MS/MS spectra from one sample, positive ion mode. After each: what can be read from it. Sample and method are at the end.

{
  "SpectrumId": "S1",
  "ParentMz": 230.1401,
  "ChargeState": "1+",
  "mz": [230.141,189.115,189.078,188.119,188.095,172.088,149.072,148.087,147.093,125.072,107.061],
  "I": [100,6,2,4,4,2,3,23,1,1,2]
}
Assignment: Ion C12H16N5+, likely [M+H]+ of C12H15N5; structure open. This scan alone may not settle the call. Estimated probability 0.92. Eluted at 11.7 min.
Structure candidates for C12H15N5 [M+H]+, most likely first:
Cc1cc(Nc2cc(C)nc(C)n2)nc(C)n1 (17%)
Cc1cc(Nc2nc(C)cc(C)n2)nc(C)n1 (in silico) (5%)
Cc1cc(C)nc(Nc2nc(C)cc(C)n2)n1 (4%)
Cc1cc(C)nc(Cc2nc(C)nc(C)n2)n1 (3%)
something else (71%)
Peak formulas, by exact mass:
107.061 C6H7N2+
147.093 C9H11N2+ (C3H5N3 lost)
148.087 C8H10N3+ (C4H6N2 lost)
172.088 C10H10N3+ (C2H6N2 lost)
188.119 C11H14N3+ (CH2N2 lost)
189.115 C10H13N4+ (C2H3N lost)
230.141 C12H16N5+ (precursor)

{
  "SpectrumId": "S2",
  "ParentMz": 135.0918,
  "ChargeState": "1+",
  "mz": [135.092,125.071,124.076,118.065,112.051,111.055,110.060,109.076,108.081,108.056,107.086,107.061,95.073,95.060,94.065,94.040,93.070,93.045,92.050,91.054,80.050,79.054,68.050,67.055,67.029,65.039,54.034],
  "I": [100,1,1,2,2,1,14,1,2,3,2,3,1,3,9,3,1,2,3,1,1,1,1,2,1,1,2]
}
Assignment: Composition C8H11N2+; not identified further. Estimated probability 0.99. Eluted at 11.7 min.
Peak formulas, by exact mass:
54.034 C3H4N+ (C5H7N lost)
65.039 C5H5+ (C3H6N2 lost)
67.029 C3H3N2+ (C5H8 lost)
67.055 C5H7+ (C3H4N2 lost)
68.050 C4H6N+ (C4H5N lost)
79.054 C6H7+ (C2H4N2 lost)
80.050 C5H6N+ (C3H5N lost)
91.054 C7H7+ (CH4N2 lost)
92.050 C6H6N+ (C2H5N lost)
93.045 C5H5N2+ (C3H6 lost)
93.070 C7H9+ (CH2N2 lost)
94.065 C6H8N+ (C2H3N lost)
95.060 C5H7N2+ (C3H4 lost)
107.061 C6H7N2+ (C2H4 lost)
108.081 C7H10N+ (HCN lost)
109.076 C6H9N2+ (C2H2 lost)
118.065 C8H8N+ (NH3 lost)
135.092 C8H11N2+ (precursor)

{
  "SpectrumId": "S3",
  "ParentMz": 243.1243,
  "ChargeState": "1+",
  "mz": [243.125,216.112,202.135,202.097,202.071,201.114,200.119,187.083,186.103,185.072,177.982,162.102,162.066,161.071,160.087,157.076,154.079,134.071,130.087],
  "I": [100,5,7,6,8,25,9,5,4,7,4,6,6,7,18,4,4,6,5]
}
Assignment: Ion C13H15N4O+, likely [M+H]+ of C13H14N4O; structure open. Estimated probability 0.80. Eluted at 11.7 min.
Peak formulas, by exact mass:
134.071 C7H8N3+
157.076 C10H9N2+ (C3H6N2O lost)
160.087 C9H10N3+ (C4H5NO lost)
161.071 C9H9N2O+ (C4H6N2 lost)
162.066 C8H8N3O+ (C5H7N lost)
162.102 C9H12N3+ (C4H3NO lost)
185.072 C11H9N2O+ (C2H6N2 lost)
186.103 C11H12N3+ (C2H3NO lost)
200.119 C12H14N3+ (HNCO lost)
201.114 C11H13N4+ (C2H2O lost)
202.097 C11H12N3O+ (C2H3N lost)
243.125 C13H15N4O+ (precursor)

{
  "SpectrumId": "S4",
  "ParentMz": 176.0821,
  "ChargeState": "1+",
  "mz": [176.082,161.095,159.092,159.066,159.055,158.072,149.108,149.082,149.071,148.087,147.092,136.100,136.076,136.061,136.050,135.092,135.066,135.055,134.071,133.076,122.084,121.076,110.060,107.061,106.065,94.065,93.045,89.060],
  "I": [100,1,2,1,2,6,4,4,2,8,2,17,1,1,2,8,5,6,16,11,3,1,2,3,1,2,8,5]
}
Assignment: Composition C9H10N3O+; not identified further. Estimated probability 0.99. Eluted at 11.7 min.
Peak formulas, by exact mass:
93.045 C5H5N2+ (C4H5NO lost)
94.065 C6H8N+ (C3H2N2O lost)
106.065 C7H8N+ (C2H2N2O lost)
107.061 C6H7N2+ (C3H3NO lost)
110.060 C6H8NO+ (C3H2N2 lost)
121.076 C7H9N2+ (C2HNO lost)
122.084 C7H10N2+•
133.076 C8H9N2+ (HNCO lost)
134.071 C7H8N3+ (C2H2O lost)
135.055 C7H7N2O+ (C2H3N lost)
136.050 C6H6N3O+ (C3H4 lost)
136.076 C8H10NO+ (CN2 lost)
148.087 C8H10N3+ (CO lost)
149.071 C8H9N2O+ (HCN lost)
158.072 C9H8N3+ (H2O lost)
159.055 C9H7N2O+ (NH3 lost)
176.082 C9H10N3O+ (precursor)

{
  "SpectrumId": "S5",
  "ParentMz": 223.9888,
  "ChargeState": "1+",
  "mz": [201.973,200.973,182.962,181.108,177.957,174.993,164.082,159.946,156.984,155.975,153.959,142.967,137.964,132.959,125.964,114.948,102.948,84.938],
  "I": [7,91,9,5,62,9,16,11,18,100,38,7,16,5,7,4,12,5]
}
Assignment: Reads as inorganic or metal-containing ion. Estimated probability 0.80. Eluted at 11.8 min.

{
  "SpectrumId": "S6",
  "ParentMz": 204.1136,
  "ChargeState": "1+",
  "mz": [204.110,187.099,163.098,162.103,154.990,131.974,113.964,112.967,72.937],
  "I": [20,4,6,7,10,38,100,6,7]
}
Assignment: Ion formula probably C11H14N3O+. The call may need more than this one scan. Some main peaks are unassigned, so the spectrum may be mixed. Eluted at 11.8 min.

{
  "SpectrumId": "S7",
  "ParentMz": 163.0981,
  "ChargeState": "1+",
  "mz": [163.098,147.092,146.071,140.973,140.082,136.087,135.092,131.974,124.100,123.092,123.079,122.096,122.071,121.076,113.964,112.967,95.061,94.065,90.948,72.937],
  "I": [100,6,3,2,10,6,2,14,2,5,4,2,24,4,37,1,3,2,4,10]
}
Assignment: Ion formula probably C8H11N4+. Eluted at 11.8 min.

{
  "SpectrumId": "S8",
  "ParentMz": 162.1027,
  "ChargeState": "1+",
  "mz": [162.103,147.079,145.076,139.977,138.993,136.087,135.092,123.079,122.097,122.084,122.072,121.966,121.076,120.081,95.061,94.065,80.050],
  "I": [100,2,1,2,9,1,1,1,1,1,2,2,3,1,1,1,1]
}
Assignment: Composition C9H12N3+; not identified further. This scan alone may not settle the call. Estimated probability 0.98. Eluted at 11.8 min.
Peak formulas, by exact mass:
80.050 C5H6N+ (C4H6N2 lost)
94.065 C6H8N+ (C3H4N2 lost)
95.061 C5H7N2+ (C4H5N lost)
120.081 C8H10N+ (CH2N2 lost)
121.076 C7H9N2+ (C2H3N lost)
122.072 C6H8N3+ (C3H4 lost)
122.084 C7H10N2+•
122.097 C8H12N+ (CN2 lost)
123.079 C6H9N3+•
135.092 C8H11N2+ (HCN lost)
136.087 C7H10N3+ (C2H2 lost)
145.076 C9H9N2+ (NH3 lost)
147.079 C8H9N3+•
162.103 C9H12N3+ (precursor)

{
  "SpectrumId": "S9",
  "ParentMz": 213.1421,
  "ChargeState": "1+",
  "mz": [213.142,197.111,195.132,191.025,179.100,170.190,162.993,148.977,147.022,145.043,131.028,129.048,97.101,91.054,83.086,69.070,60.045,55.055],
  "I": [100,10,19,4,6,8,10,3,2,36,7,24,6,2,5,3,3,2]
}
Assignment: Mass differences fit H2O to 195.132. Eluted at 11.8 min.

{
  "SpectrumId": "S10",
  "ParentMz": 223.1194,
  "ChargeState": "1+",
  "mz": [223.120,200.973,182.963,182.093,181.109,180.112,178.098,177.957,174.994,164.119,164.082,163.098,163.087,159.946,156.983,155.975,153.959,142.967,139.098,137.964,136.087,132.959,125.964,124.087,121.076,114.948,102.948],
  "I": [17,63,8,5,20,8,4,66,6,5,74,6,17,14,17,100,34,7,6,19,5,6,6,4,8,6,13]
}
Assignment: Mass differences fit C2H2O to 181.109. Eluted at 11.8 min.

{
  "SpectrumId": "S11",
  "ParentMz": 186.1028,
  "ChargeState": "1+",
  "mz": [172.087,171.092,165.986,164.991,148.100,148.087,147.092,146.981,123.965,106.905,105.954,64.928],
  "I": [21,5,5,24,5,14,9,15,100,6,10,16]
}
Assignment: Ion formula probably C11H12N3+. This ion alone may not settle the call. Some main peaks are unassigned, so the spectrum may be mixed. Eluted at 11.8 min.

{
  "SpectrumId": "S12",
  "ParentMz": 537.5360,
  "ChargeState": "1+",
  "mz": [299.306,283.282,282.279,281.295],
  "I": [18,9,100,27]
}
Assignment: [M+H]+ of C34H68N2O2; a weak lead is N-[2-(hexadecanoylamino)ethyl]hexadecanamide, CCCCCCCCCCCCCCCC(=O)NCCNC(=O)CCCCCCCCCCCCCCC or something close to it. Estimated probability 0.68. Eluted at 11.8 min.
Structure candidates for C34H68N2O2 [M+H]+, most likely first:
N-[2-(hexadecanoylamino)ethyl]hexadecanamide, CCCCCCCCCCCCCCCC(=O)NCCNC(=O)CCCCCCCCCCCCCCC (68%)
something else (32%)
Peak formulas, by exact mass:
281.295 C18H37N2+
282.279 C18H36NO+
299.306 C18H39N2O+

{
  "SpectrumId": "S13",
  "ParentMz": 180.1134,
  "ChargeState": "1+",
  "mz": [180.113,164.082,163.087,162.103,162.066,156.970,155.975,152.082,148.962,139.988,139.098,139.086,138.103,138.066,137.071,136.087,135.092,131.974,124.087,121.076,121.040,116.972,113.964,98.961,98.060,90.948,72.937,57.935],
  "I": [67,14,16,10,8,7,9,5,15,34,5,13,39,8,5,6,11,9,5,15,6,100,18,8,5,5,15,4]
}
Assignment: Ion formula probably C9H14N3O+. This ion alone may not settle the call. Eluted at 11.7 min.

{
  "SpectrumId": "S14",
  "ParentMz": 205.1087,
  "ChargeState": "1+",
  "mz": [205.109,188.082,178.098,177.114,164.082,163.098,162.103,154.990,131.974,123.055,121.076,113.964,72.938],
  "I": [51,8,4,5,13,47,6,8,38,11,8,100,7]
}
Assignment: Mass differences fit C2H2O to 163.098. Eluted at 11.7 min.

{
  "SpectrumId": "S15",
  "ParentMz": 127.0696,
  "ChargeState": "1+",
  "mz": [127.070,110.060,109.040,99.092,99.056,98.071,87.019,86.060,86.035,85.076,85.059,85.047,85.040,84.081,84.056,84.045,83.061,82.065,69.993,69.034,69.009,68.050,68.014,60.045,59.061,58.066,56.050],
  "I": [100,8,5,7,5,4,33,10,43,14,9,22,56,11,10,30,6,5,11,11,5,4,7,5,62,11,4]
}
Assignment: [M+H]+ of C5H7N3O; best candidate, uncertain: 2-amino-4-hydroxy-6-methylpyrimidine, Cc1cc(O)nc(N)n1. What was isolated is the M+1 isotope of that ion. Estimated probability 0.59. Eluted at 11.8 min.

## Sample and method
Acquired on: Q Exactive
Sample: material: Sigma chemical standard mixture; method: C18 reversed-phase UHPLC, Q Exactive, LC-MS/MS; run type: standard
Title: ONR - Primary - Standards
